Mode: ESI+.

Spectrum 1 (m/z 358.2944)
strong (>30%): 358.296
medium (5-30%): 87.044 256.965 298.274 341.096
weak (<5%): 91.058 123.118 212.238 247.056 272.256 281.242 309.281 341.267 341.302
Tentative composition C20H40NO4+. Elutes at 2.8 min.

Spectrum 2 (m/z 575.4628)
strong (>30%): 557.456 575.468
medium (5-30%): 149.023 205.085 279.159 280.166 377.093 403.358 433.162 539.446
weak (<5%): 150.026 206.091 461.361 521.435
Tentative composition C36H63O5+. The call may need more than this one scan. (p = 0.56). Elutes at 2.8 min.
Peaks: 149.023 C8H5O3+; 205.085 C12H13O3+; 279.159 C16H23O4+; 280.166 C16H24O4+•; 403.358 C27H47O2+; 461.361 C29H49O4+; 521.435 C36H57O2+ (3 H2O lost); 539.446 C36H59O3+ (2 H2O lost); 557.456 C36H61O4+ (H2O lost); 575.468 C36H63O5+ precursor

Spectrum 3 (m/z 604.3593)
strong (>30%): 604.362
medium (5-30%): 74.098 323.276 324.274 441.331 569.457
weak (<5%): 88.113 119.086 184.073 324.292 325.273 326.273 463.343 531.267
Tentative composition C30H55NO9P+. The call may need more than this one scan. Elutes at 2.8 min.

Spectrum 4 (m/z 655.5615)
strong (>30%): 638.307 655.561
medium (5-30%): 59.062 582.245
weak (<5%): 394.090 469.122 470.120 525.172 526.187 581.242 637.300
The ion is C38H75N2O6+. Another ion of the same compound would help confirm this. Elutes at 2.8 min.

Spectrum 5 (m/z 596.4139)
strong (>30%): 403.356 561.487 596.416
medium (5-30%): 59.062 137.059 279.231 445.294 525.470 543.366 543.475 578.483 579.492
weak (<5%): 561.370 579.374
Tentative composition C33H58NO8+. Elutes at 2.9 min.

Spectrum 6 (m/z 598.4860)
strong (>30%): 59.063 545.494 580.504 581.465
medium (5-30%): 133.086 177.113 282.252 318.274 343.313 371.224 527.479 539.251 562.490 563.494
[M+NH4]+ of C31H64O9; a weak lead is CCCCCCCCCCCCCCCOCCOCCOCCOCCOCCOCCOCCOCCO or something close to it. Elutes at 2.9 min.

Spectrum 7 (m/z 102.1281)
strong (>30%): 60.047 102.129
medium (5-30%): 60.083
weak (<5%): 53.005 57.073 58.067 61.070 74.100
Tentative composition C6H16N+. Elutes at 2.9 min.

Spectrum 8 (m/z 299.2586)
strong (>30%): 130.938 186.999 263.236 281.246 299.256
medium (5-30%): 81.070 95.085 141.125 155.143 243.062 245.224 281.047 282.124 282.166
Tentative composition C18H35O3+. Another ion of the same compound would help confirm this. Elutes at 2.9 min.

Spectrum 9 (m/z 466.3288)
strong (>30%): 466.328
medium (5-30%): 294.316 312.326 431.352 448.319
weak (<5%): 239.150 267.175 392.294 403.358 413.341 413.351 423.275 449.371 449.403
Likely the lipid LPE O-18:1 (C23H48NO6P, [M+H]+). (p = 0.89). Elutes at 2.9 min.
Peaks: 294.316 C20H40N+; 312.326 C20H42NO+; 392.294 C20H43NO4P+ (C3H6O2 lost); 448.319 C23H47NO5P+ (H2O lost); 466.328 C23H49NO6P+ precursor

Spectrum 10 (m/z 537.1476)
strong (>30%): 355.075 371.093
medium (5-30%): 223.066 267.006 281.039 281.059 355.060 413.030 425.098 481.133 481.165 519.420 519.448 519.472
Tentative formulas, best first: C23H31NaO11P+, score 0.09. Elutes at 3.0 min.

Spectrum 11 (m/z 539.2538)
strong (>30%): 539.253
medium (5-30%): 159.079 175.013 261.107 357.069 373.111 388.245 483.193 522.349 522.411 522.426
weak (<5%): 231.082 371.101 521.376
Losses from the precursor: C4H8 to 483.193. Elutes at 3.0 min.

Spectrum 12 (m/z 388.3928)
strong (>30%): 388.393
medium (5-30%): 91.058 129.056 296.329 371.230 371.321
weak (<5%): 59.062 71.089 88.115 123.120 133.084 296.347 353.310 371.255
The ion is C27H50N+. Elutes at 3.0 min.

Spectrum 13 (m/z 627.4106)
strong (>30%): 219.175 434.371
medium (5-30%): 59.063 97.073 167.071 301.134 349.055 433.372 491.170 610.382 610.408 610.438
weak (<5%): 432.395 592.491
Tentative formulas, best first: C35H55N4O6+, score 0.26. Losses from the precursor: NH3 to 610.382. Elutes at 3.1 min.

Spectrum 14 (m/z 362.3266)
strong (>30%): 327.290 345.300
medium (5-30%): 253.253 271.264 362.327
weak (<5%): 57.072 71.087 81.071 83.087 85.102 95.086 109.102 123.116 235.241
Likely the lipid MG 17:0 (C20H40O4, [M+NH4]+). (p = 0.83). Elutes at 3.1 min.
Peaks: 253.253 C17H33O+; 271.264 C17H35O2+ (C3H9NO2 lost); 327.290 C20H39O3+ (H2O + NH3 lost); 345.300 C20H41O4+ (NH3 lost); 362.327 C20H44NO4+ precursor

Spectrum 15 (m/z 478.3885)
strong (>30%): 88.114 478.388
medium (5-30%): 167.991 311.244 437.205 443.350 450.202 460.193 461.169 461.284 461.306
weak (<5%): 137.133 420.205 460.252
Tentative composition C29H52NO4+. Elutes at 3.1 min.

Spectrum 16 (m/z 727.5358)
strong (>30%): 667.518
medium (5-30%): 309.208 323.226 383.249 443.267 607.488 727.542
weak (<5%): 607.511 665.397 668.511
Tentative formulas, best first: C40H76N2O7P+, score 0.11. Losses from the precursor: C2H4O2 to 667.518. Elutes at 3.2 min.

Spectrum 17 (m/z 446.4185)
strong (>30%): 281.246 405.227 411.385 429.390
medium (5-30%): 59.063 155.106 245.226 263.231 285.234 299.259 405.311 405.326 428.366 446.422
C26H56NO4+; most likely C26H52O4 as [M+NH4]+. No structure assigned. Elutes at 3.2 min.

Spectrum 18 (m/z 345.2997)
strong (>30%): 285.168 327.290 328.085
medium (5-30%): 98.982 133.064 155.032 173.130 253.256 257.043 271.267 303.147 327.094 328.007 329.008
The ion is C20H41O4+. This scan alone may not settle the call. Elutes at 3.3 min.

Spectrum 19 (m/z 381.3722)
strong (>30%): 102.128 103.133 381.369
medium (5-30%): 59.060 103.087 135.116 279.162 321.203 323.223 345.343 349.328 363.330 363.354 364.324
Tentative composition C25H49O2+. Elutes at 3.3 min.

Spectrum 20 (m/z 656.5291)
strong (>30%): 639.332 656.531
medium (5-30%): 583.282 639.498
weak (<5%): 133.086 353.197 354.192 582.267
Tentative composition C34H74NO10+. This scan alone may not settle the call. Some main peaks are unassigned, so the spectrum may be mixed. Elutes at 3.3 min.

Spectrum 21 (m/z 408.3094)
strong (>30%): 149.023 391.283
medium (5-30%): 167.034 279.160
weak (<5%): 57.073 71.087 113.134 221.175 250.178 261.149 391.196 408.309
C24H42NO4+; most likely C24H38O4 as [M+NH4]+. No structure assigned. Class: Benzene and substituted derivatives. (p = 0.87). Elutes at 3.3 min.
Peaks: 149.023 C8H5O3+; 167.034 C8H7O4+; 279.160 C16H23O4+; 391.283 C24H39O4+ (NH3 lost); 408.309 C24H42NO4+ precursor
Ranked candidates for C24H38O4 [M+NH4]+: Bis(2-ethylhexyl) terephthalate, CCCCC(CC)COC(=O)c1ccc(C(=O)OCC(CC)CCCC)cc1 (0.30); bis(2-ethylhexyl) benzene-1,3-dicarboxylate, CCCCC(CC)COC(=O)c1cccc(C(=O)OCC(CC)CCCC)c1 (0.09); dioctyl benzene-1,4-dicarboxylate, CCCCCCCCOC(=O)c1ccc(C(=O)OCCCCCCCC)cc1 (0.06); bis(6-methylheptyl) benzene-1,3-dicarboxylate, CC(C)CCCCCOC(=O)c1cccc(C(=O)OCCCCCC(C)C)c1 (0.04); dioctyl benzene-1,3-dicarboxylate, CCCCCCCCOC(=O)c1cccc(C(=O)OCCCCCCCC)c1 (0.04); not listed (0.47)

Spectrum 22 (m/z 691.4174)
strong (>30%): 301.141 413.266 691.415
Tentative composition C40H60NaO8+. (p = 0.54). Elutes at 3.4 min.
Peaks: 301.141 C16H22NaO4+; 691.415 C40H60NaO8+ precursor

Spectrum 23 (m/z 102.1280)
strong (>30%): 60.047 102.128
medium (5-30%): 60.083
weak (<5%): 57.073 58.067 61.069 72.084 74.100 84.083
Tentative composition C6H16N+. Elutes at 3.4 min.

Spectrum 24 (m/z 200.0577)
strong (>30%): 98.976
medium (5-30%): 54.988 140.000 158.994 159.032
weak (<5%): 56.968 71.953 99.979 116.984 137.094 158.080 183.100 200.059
Likely calcium adduct ion: CaC7H14NO3+. (p = 0.58). Elutes at 3.4 min.

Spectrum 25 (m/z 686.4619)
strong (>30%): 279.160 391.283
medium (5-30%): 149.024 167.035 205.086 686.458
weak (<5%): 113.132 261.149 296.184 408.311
Tentative formulas, best first: C40H64NO8+, score 0.58. If right, neutral C40H63NO8, [M+H]+. If C40H64NO8+: main product ions: 391.283 C24H39O4+, 279.160 C16H23O4+, 205.086 C12H13O3+, 149.024 C8H5O3+. Elutes at 3.5 min.

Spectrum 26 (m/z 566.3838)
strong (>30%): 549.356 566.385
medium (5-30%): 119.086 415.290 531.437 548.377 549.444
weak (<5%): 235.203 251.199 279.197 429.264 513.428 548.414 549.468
Losses from the precursor: NH3 to 549.356, H2O to 548.377. Low-mass fragments fit 119.086 C9H11+. Elutes at 3.5 min.

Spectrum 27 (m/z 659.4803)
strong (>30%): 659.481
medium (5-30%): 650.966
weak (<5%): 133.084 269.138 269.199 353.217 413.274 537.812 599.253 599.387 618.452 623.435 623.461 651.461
Losses from the precursor: 2 H2O to 623.461. Elutes at 3.5 min.

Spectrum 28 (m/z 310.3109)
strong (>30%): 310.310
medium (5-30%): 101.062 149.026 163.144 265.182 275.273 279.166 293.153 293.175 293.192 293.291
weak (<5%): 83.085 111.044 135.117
Tentative composition C20H40NO+. The call may need more than this one scan. Elutes at 3.6 min.

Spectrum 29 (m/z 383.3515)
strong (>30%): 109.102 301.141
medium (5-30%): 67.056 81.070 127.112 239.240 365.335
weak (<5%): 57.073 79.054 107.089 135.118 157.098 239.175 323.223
Low-mass fragments fit 127.112 C8H15O+, 109.102 C8H13+, 81.070 C6H9+. Elutes at 3.6 min.

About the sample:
Run details: method: reversed-phase LC-MS QTOF positive mode; run type: pooled QC
Study: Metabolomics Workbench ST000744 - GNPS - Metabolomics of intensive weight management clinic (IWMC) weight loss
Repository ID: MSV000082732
